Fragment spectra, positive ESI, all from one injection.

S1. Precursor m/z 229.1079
strong (>30%): 167.070 [C9H11O3+ loss of C2H6O2]
medium (5-30%): 213.939 211.095 [C11H15O4+ loss of H2O] 211.077 207.969 204.964 192.104 188.979 186.948 182.953 181.083 165.120 165.089 [C10H13O2+ loss of CH2O2 + H2O] 163.938 149.093 149.056 146.981 145.924 135.082 109.096 86.090
weak (<5%): 182.086
ID: Tentative composition C11H17O5+. (p = 0.61). It comes off at 1.8 min.
Chance of each structure for C11H16O5 [M+H]+: 0.26 chlamydospordiol, COc1cc(=O)oc(C(C)C(C)O)c1CO | 0.74 none of these

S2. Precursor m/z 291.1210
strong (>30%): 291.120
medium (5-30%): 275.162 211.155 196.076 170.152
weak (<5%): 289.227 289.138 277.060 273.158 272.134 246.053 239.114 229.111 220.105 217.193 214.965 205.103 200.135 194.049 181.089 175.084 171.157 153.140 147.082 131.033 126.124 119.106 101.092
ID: Precursor loses HPO3 to 211.155. By mass alone: 119.106 C6H15O2+. It comes off at 2.8 min.

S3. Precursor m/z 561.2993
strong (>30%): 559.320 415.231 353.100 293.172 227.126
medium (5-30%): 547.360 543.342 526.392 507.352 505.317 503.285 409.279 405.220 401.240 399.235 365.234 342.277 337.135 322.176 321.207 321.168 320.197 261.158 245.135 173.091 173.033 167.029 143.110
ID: Tentative composition C38H41O4+. Another ion of the same compound would help confirm this. It comes off at 3.7 min.

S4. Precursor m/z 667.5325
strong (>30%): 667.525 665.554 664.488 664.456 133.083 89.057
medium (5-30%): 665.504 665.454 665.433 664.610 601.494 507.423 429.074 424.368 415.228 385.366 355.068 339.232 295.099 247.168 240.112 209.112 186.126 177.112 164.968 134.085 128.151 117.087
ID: Tentative composition C36H75O10+. This scan alone may not settle the call. Much of the strong signal is not assigned to this ion. It comes off at 6.0 min.

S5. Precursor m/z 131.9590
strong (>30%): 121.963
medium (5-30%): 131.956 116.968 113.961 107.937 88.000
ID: Reads as inorganic or metal-containing ion. This scan alone may not settle the call. (p = 0.78). It comes off at 7.5 min.

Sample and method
Organism or sample type: Homo sapiens
Instrument: maXis
Material: skin
Clinical group: healthy
Data set: DrugMetabolism
MassIVE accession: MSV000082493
